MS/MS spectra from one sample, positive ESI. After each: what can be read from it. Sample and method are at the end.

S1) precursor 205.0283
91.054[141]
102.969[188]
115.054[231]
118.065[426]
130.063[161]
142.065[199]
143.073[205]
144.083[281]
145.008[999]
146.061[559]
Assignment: Probably not a sample metabolite as such: calcium adduct ion, CaC8H9N2O2+. Observed at 1.4 min.

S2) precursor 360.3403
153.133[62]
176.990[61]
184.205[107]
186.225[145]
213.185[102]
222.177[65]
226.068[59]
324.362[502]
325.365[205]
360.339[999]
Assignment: Losses from the precursor: HCl to 324.362. Observed at 6.7 min.

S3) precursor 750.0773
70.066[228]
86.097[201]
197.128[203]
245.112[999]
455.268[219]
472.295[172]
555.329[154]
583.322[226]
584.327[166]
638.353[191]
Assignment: Fragments with one fitting formula: 86.097 C5H12N+, 70.066 C4H8N+. Commonly read as 86.097 (leucine or isoleucine immonium), 70.066 (proline immonium), though other structures fit. Observed at 4.3 min.

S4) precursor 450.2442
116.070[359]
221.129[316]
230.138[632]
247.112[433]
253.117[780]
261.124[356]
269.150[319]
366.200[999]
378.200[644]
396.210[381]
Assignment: Probably not a sample metabolite as such: magnesium adduct ion, MgC18H39N4O5Cl+. This scan alone may not settle the call. Observed at 2.1 min.

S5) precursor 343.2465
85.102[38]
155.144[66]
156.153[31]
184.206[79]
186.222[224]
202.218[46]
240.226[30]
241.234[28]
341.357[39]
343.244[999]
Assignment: Best ion formula, uncertain: C19H35O5+. This spectrum alone may not be enough to confirm it. Observed at 6.1 min.

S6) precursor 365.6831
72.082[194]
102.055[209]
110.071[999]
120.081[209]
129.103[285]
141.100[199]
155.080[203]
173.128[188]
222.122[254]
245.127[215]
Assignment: Fragments with one fitting formula: 129.103 C6H13N2O+, 120.081 C8H10N+, 102.055 C4H8NO2+. Commonly read as 120.081 (phenylalanine immonium), though other structures fit. Observed at 2.7 min.

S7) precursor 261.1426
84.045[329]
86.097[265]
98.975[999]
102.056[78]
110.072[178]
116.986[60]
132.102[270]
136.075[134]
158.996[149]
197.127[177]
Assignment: Best ion formula, uncertain: C11H21N2O5+. Class: Carboxylic acids and derivatives. Observed at 0.6 min.
Chance of each structure for C11H20N2O5 [M+H]+: 0.18 Glu-Leu, CC(C)CC(NC(=O)C(N)CCC(=O)O)C(=O)O; 0.04 glutamylisoleucine, CCC(C)C(NC(=O)C(N)CCC(=O)O)C(=O)O; 0.78 something else
Peaks: 197.127 C10H17N2O2+ (CH2O2 + H2O lost); 136.075 C8H10NO+ (C3H11NO4 lost); 132.102 C6H14NO2+ (C5H7NO3 lost); 86.097 C5H12N+ (C6H9NO5 lost); 84.045 C4H6NO+ (C7H15NO4 lost)

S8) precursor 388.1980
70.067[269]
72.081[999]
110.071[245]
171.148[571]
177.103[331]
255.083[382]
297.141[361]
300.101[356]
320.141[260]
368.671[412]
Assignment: Fragments with one fitting formula: 72.081 C4H10N+. Observed at 3.7 min.

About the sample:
Instrument: impact
Preparation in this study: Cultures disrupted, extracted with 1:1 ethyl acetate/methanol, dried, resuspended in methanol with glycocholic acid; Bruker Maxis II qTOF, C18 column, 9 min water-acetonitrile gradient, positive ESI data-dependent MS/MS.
Run type: medium control
Setting: static 24-well plate, 37 C
Medium: LB
Time: 72 h
Project: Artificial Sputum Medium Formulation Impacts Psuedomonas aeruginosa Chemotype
Keywords: artificial sputum medium, ASM, Biofilm
